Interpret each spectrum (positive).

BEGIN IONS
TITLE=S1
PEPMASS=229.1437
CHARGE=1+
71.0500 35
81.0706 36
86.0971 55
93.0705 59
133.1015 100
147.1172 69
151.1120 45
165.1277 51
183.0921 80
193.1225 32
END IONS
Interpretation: Losses from the precursor: 2 H2O to 193.1225, CH2O2 + H2O to 165.1277. Small ions: 93.0705 C7H9+, 86.0971 C5H12N+, 81.0706 C6H9+, 71.0500 C4H7O+. Often a marker: 86.0971 (leucine or isoleucine immonium); isomers are possible. RT = 9.4 min

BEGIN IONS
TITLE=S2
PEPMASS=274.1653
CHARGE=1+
76.0401 56 C2H6NO2+
93.0706 44 C7H9+
121.1016 82 C9H13+
135.1172 71 C10H15+
153.1277 65 C10H17O+
163.1121 74 C11H15O+
181.1228 71 C11H17O2+
210.1495 40 C12H20NO2+
228.1024 100
257.0564 42
END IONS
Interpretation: C13H24NO5+; most likely C13H23NO5 as [M+H]+. No structure assigned. Class: Carboxylic acids and derivatives. Estimated probability 0.88. RT = 9.6 min

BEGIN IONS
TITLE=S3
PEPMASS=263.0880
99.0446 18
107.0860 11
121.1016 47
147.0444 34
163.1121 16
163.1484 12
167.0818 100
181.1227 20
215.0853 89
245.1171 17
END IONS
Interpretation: Ion formula probably C12H16NaO5+. Another ion of the same compound would help confirm this. RT = 10.4 min

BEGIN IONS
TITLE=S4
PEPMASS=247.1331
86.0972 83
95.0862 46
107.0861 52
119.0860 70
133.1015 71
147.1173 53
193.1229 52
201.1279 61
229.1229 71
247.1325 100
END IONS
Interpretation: Losses from the precursor: H2O to 229.1229, CH2O2 to 201.1279. Small ions: 147.1173 C11H15+, 133.1015 C10H13+, 119.0860 C9H11+, 107.0861 C8H11+, 95.0862 C7H11+, 86.0972 C5H12N+. Often a marker: 86.0972 (leucine or isoleucine immonium); isomers are possible. RT = 9.6 min

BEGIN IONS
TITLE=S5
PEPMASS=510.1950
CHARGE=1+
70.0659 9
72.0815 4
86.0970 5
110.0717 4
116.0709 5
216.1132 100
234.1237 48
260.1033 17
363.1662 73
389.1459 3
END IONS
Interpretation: Small ions: 70.0659 C4H8N+. Formula candidates: C19H32N3O13+ (score 0.14, explains 95%). RT = 8.8 min

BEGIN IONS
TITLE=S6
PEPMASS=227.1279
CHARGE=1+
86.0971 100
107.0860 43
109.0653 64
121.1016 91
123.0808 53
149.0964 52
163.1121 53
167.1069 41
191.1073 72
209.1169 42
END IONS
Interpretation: Losses from the precursor: H2O to 209.1169, 2 H2O to 191.1073, C2H4O2 to 167.1069, CH2O2 + H2O to 163.1121. Small ions: 121.1016 C9H13+, 109.0653 C7H9O+, 107.0860 C8H11+, 86.0971 C5H12N+. Often a marker: 86.0971 (leucine or isoleucine immonium); isomers are possible. RT = 10.0 min

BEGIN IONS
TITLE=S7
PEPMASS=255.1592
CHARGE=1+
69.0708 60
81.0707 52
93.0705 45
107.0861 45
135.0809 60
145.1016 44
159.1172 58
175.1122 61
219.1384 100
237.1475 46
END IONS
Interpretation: Losses from the precursor: 2 H2O to 219.1384. Small ions: 107.0861 C8H11+, 93.0705 C7H9+, 81.0707 C6H9+, 69.0708 C5H9+. RT = 9.7 min

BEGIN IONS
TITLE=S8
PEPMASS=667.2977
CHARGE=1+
166.0864 14 C9H12NO2+
311.1393 16 C18H19N2O3+
337.1183 100 C19H17N2O4+
338.1261 36 C16H20NO7+
339.1339 15 C19H19N2O4+
369.1447 31 C20H21N2O5+
370.1520 10 C17H24NO8+
452.2187 16 C25H30N3O5+
478.1980 15 C26H28N3O6+
510.2243 13 C27H32N3O7+
END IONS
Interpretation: C34H43N4O10+; most likely C34H42N4O10 as [M+H]+. No structure assigned. Estimated probability 0.70. RT = 10.2 min

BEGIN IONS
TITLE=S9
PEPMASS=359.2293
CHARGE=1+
70.0659 26 C4H8N+
86.0971 100 C5H12N+
116.0710 37 C5H10NO2+
132.0811 14 C9H10N+
143.1181 16 C7H15N2O+
155.1181 9 C8H15N2O+
183.1133 13 C9H15N2O2+
187.0870 14 C11H11N2O+
200.1397 36 C9H18N3O2+
216.1135 15
END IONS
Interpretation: [M+H]+ of C16H30N4O5; a weak lead is Asn-Leu-Ile, CCC(C)C(NC(=O)C(CC(C)C)NC(=O)C(N)CC(N)=O)C(=O)O or something close to it. Class: Polypeptides. Estimated probability 0.51. RT = 9.1 min

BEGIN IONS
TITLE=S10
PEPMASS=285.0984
70.0660 9 C4H8N+
84.0815 6
114.0555 7 C5H8NO2+
114.0667 12 C4H8N3O+
130.0656 5 C9H8N+
170.0604 5 C11H8NO+
214.0983 6 C12H12N3O+
260.1038 11
267.1714 8
285.0988 100 precursor
END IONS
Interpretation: Ion formula probably C14H13N4O3+. Estimated probability 0.57. RT = 9.3 min

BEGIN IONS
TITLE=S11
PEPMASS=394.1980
69.0707 3
70.0659 5 C4H8N+
86.0970 100 C5H12N+
110.0717 3
116.0710 3
120.0810 94 C8H10N+
166.0614 3
233.1647 47 C14H21N2O+
261.1600 4 C15H21N2O2+
281.1135 22 C13H17N2O5+
END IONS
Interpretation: [M+H]+ of C19H27N3O6; a weak lead is Ile-Phe-Asp, CCC(C)C(N)C(=O)NC(Cc1ccccc1)C(=O)NC(CC(=O)O)C(=O)O or something close to it. Class: Carboxylic acids and derivatives. Estimated probability 0.52. RT = 8.7 min.
Candidates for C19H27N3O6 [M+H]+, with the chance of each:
Ile-Phe-Asp, CCC(C)C(N)C(=O)NC(Cc1ccccc1)C(=O)NC(CC(=O)O)C(=O)O, p=0.52
Leu-Phe-Asp, CC(C)CC(N)C(=O)NC(Cc1ccccc1)C(=O)NC(CC(=O)O)C(=O)O, p=0.09
not listed, p=0.39

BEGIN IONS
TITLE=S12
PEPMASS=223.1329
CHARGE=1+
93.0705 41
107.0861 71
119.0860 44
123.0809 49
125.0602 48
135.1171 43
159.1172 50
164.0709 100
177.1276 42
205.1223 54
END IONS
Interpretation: Losses from the precursor: H2O to 205.1223, CH2O2 to 177.1276, CH2O2 + H2O to 159.1172. Small ions: 159.1172 C12H15+, 135.1171 C10H15+, 119.0860 C9H11+, 107.0861 C8H11+, 93.0705 C7H9+. RT = 9.9 min

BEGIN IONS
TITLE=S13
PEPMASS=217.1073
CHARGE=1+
89.0604 20 C4H9O2+
93.0705 35 C7H9+
111.0446 77 C6H7O2+
135.0808 77 C9H11O+
153.0914 21 C9H13O2+
155.0706 98 C8H11O3+
163.0757 65 C10H11O2+
173.0813 100 C8H13O4+
199.0970 26 C10H15O4+
217.1078 53 precursor
END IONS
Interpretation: C10H17O5+; most likely C10H16O5 as [M+H]+. No structure assigned. Estimated probability 0.81. RT = 9.6 min

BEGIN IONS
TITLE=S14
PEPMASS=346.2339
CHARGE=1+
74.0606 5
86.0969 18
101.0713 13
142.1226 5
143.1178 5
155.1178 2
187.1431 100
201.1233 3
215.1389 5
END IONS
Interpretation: Composition C16H32N3O5+; not identified further. RT = 8.8 min

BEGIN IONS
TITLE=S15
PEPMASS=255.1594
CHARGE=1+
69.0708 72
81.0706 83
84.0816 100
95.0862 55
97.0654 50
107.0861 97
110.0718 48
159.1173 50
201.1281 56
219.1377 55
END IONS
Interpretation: Losses from the precursor: 3 H2O to 201.1281. Small ions: 110.0718 C5H8N3+, 107.0861 C8H11+, 97.0654 C6H9O+, 95.0862 C7H11+, 84.0816 C5H10N+, 81.0706 C6H9+, 69.0708 C5H9+. Often a marker: 110.0718 (histidine immonium), 84.0816 (lysine or pipecolate immonium); isomers are possible. RT = 9.4 min

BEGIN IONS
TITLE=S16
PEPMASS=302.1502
75.0559 9 C2H7N2O+
86.0968 30 C5H12N+
132.1019 13 C6H14NO2+
143.1176 100 C7H15N2O+
171.1125 11
END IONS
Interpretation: [M+H]+ of C16H19N3O3; probably trp-pro, NC(Cc1c[nH]c2ccccc12)C(=O)N1CCCC1C(=O)O or a near isomer. This scan alone may not settle the call. Estimated probability 0.72. RT = 8.9 min.
Candidates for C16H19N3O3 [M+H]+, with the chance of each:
trp-pro, NC(Cc1c[nH]c2ccccc12)C(=O)N1CCCC1C(=O)O, p=0.72
not listed, p=0.28

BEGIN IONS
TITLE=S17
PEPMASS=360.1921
70.0659 100 C4H8N+
84.0815 9 C5H10N+
86.0971 23 C5H12N+
89.0604 5
116.0711 25 C5H10NO2+
120.0812 36 C8H10N+
143.1182 11 C7H15N2O+
213.1238 84 C10H17N2O3+
217.1340 60 C13H17N2O+
245.1292 22 C14H17N2O2+
END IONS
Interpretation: [M+H]+ of C19H25N3O4; a weak lead is Phe-Pro-Pro, NC(Cc1ccccc1)C(=O)N1CCCC1C(=O)N1CCCC1C(=O)O or something close to it. Class: Polypeptides. Estimated probability 0.69. RT = 9.2 min.
Candidates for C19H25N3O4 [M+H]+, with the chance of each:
Phe-Pro-Pro, NC(Cc1ccccc1)C(=O)N1CCCC1C(=O)N1CCCC1C(=O)O, p=0.69
not listed, p=0.31

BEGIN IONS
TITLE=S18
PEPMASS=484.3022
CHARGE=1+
104.1076 5 C5H14NO+
110.0718 26 C5H8N3+
156.0771 36 C6H10N3O2+
184.0739 5 C9H12O4+•
253.1417 17 C9H21N2O6+
254.1452 7
420.2874 6 C23H38N3O4+
438.2975 26 C23H40N3O5+
466.2927 13 C24H40N3O6+
484.3031 100 precursor
END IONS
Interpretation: Ion formula probably C24H42N3O7+. Another ion of the same compound would help confirm this. Estimated probability 0.69. RT = 10.0 min

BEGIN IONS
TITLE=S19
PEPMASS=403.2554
86.0971 100 C5H12N+
116.0710 17 C5H10NO2+
129.0662 17 C5H9N2O2+
143.1181 59 C7H15N2O+
171.1131 33 C8H15N2O2+
187.0869 18 C11H11N2O+
187.1079 14 C8H15N2O3+
187.1444 14 C9H19N2O2+
233.1137 19 C9H17N2O5+
260.1398 31
END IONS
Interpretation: C18H35N4O6+; most likely C18H34N4O6 as [M+H]+. No structure assigned. Estimated probability 0.78. RT = 8.9 min

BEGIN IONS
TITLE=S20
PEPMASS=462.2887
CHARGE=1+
56.0504 11 C3H6N+
104.0534 56 C4H10NS+
125.0965 9 C8H13O+
133.0321 57 C5H9O2S+
133.1015 8 C10H13+
135.1171 87 C10H15+
136.1205 24
150.0586 100 C5H12NO2S+
177.1278 11 C12H17O+
195.1385 14 C12H19O2+
END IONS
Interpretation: Ion formula probably C23H44NO6S+. Estimated probability 0.72. RT = 9.9 min

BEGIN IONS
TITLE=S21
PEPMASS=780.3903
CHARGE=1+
72.0816 45 C4H10N+
110.0717 100 C5H8N3+
209.0925 24 C10H13N2O3+
225.0986 46
227.1029 59 C10H15N2O4+
235.1195 24
243.1092 80
326.1718 23 C15H24N3O5+
340.1622 37
437.2155 89
END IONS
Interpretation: Ion formula probably C34H54N9O12+. Estimated probability 0.69. RT = 8.7 min.
Candidates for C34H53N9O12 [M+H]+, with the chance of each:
CC(=O)NC(C(=O)NC(C(=O)NC(C(=O)N1CCCC1C(=O)N1CCCC1C(=O)NC(Cc1cnc[nH]1)C(=O)NC(CO)C(=O)O)C(C)C)C(C)O)C(C)O (in silico), p=0.16
not listed, p=0.84

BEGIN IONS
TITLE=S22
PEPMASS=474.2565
70.0659 18 C4H8N+
72.0816 39 C4H10N+
86.0971 100 C5H12N+
116.0711 12 C5H10NO2+
143.1182 25 C7H15N2O+
187.0719 11 C7H11N2O4+
201.1239 31 C9H17N2O3+
229.1186 16 C10H17N2O4+
230.0776 15 C8H12N3O5+
244.0932 20 C9H14N3O5+
END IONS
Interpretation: C20H36N5O8+; most likely C20H35N5O8 as [M+H]+. No structure assigned. This scan alone may not settle the call. Estimated probability 0.72. RT = 9.1 min

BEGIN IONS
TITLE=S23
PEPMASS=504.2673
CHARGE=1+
70.0660 22 C4H8N+
72.0816 100 C4H10N+
86.0971 59 C5H12N+
104.0534 21
116.0711 34 C5H10NO2+
132.1023 20 C6H14NO2+
159.0764 28 C6H11N2O3+
173.1288 98 C8H17N2O2+
201.1239 43 C9H17N2O3+
258.1429 40 C6H20N5O6+
END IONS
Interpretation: C21H38N5O9+; most likely C21H37N5O9 as [M+H]+. No structure assigned. Estimated probability 0.90. RT = 8.8 min

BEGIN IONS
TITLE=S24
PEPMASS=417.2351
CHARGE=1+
70.0659 25 C4H8N+
72.0815 24 C4H10N+
86.0970 100 C5H12N+
118.0866 14 C5H12NO2+
143.1181 70 C7H15N2O+
148.1123 17 C10H14N+
171.1130 23 C8H15N2O2+
183.1132 27 C9H15N2O2+
187.1445 17 C9H19N2O2+
229.1184 34 C10H17N2O4+
END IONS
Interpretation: C18H33N4O7+; most likely C18H32N4O7 as [M+H]+. No structure assigned. Estimated probability 0.82. RT = 8.8 min

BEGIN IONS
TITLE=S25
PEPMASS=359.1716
70.0659 100 C4H8N+
86.0970 44 C5H12N+
127.0869 11 C6H11N2O+
132.1022 13 C6H14NO2+
143.1181 13 C7H15N2O+
155.0816 28 C7H11N2O2+
171.1131 13 C8H15N2O2+
188.0710 14 C11H10NO2+
189.1237 14 C8H17N2O3+
262.1190 21 C13H16N3O3+
END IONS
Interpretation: [M+H]+ of C18H22N4O4; probably O=C(CNC(=O)C1CCCN1)NC(Cc1c[nH]c2ccccc12)C(=O)O or a near isomer. Estimated probability 0.75. RT = 8.8 min.
Candidates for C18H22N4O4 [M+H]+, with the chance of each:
O=C(CNC(=O)C1CCCN1)NC(Cc1c[nH]c2ccccc12)C(=O)O, p=0.75
not listed, p=0.25

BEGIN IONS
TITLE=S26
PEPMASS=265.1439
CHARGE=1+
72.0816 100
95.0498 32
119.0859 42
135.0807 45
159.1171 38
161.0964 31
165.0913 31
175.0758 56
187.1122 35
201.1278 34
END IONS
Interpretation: Losses from the precursor: CH2O2 + H2O to 201.1278, C6H10O4 to 119.0859. Small ions: 159.1171 C12H15+, 119.0859 C9H11+, 95.0498 C6H7O+, 72.0816 C4H10N+. RT = 9.6 min

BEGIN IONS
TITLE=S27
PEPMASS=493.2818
116.0709 8 C5H10NO2+
136.0758 12 C8H10NO+
155.1179 9 C8H15N2O+
187.1442 9 C9H19N2O2+
214.1915 9 C11H24N3O+
229.2023 12 C11H25N4O+
265.0860 17
450.2394 9 C26H32N3O4+
464.2551 15 C27H34N3O4+
493.2811 100 precursor
END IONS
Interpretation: Ion formula probably C28H37N4O4+. Estimated probability 0.65. RT = 8.8 min.
Candidates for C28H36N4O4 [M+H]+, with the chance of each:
O=C1C2c3cc(ccc3OC2c2ccc(O)cc2)C2CC(O)=NCCCN1CCCCNCCCN2, p=0.48
not listed, p=0.52

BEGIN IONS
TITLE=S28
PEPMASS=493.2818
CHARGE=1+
72.0816 12 C4H10N+
84.0815 12 C5H10N+
98.0970 21 C6H12N+
155.1181 29 C8H15N2O+
214.1918 19 C11H24N3O+
229.2026 31 C11H25N4O+
251.0707 22 C16H11O3+
265.0862 54 C17H13O3+
464.2557 18 C27H34N3O4+
493.2819 100 precursor
END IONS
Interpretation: [M+H]+ of C28H36N4O4; a weak lead is O=C1C2c3cc(ccc3OC2c2ccc(O)cc2)C2CC(O)=NCCCN1CCCCNCCCN2 or something close to it. Estimated probability 0.51. RT = 9.4 min.
Candidates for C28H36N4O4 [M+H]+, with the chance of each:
O=C1C2c3cc(ccc3OC2c2ccc(O)cc2)C2CC(O)=NCCCN1CCCCNCCCN2, p=0.35
O=C1CC2NCCCNCCCCN(CCCN1)C(=O)C=Cc1ccc(O)c(c1)Oc1ccc2cc1, p=0.12
O=C1CC2NCCCNCCCCN(CCCN1)C(=O)C1c3c(cccc32)OC1c1ccc(O)cc1, p=0.11
O=C1CC2NCCCCNCCCN(CCCN1)C(=O)C1c3cc2ccc3OC1c1ccc(O)cc1, p=0.06
not listed, p=0.36

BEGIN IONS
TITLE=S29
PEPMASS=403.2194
72.0816 18 C4H10N+
86.0970 73 C5H12N+
129.1026 19 C6H13N2O+
143.1181 72 C7H15N2O+
171.1131 26 C8H15N2O2+
187.1086 21 C8H15N2O3+
187.1443 100 C9H19N2O2+
189.1237 26 C8H17N2O3+
215.1393 35 C10H19N2O3+
233.1136 28 C9H17N2O5+
END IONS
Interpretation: C17H31N4O7+; most likely C17H30N4O7 as [M+H]+. No structure assigned. This scan alone may not settle the call. Estimated probability 0.88. RT = 8.7 min

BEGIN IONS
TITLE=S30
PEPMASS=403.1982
74.0608 67 C3H8NO+
86.0970 97 C5H12N+
129.0662 35 C5H9N2O2+
143.1181 70 C7H15N2O+
171.1131 48 C8H15N2O2+
187.0872 35 C11H11N2O+
187.1444 100 C9H19N2O2+
215.1394 45 C10H19N2O3+
233.1499 67 C10H21N2O4+
260.1398 58 C14H18N3O2+
END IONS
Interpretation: [M+H]+ of C20H26N4O5; a weak lead is CC(O)C(N)C(=O)NC(Cc1c[nH]c2ccccc12)C(=O)N1CCCC1C(=O)O or something close to it. Class: Carboxylic acids and derivatives. Estimated probability 0.51. RT = 9.2 min

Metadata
Organism or sample type: Mus musculus
Acquired on: Q-Exactive
Study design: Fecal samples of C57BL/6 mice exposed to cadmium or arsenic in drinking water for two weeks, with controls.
Medium: drinking water
Method: nanoLC Q-Exactive positive DDA
Time: 2 weeks exposure
Material: feces
Strain: C57BL/6
Data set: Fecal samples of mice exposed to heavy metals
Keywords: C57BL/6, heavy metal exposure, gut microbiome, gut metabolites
